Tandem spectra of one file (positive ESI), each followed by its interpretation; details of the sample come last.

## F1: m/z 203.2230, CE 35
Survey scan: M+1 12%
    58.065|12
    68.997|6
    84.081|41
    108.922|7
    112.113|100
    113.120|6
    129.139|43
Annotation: C10H26N4, seen as [M+H]+; assigned to Spermine, NCCCNCCCCNCCCN. Much of the strong signal is not assigned to this ion. RT = 780 s

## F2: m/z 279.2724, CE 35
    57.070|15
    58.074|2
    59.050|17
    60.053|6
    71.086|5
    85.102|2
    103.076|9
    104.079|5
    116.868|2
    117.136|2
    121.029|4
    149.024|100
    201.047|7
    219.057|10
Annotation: The ion is C15H36NO3+. What was isolated is the M+1 isotope of that ion. The spectrum may be mixed. RT = 780 s

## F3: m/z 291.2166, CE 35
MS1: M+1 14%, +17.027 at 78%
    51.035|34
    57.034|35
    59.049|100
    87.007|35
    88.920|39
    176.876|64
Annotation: The ion is C15H31O5+. This scan alone may not settle the call. RT = 780 s.
Annotated peaks: 57.034 C3H5O+ | 59.049 C3H7O+ | 87.007 C3H3O3+

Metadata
Sample origin: Vibrio cholerae
MS platform: Thermo Fusion Orbitrap
Strain: N16961 background
Method: hilic pos
Material: bacterial cells
Sample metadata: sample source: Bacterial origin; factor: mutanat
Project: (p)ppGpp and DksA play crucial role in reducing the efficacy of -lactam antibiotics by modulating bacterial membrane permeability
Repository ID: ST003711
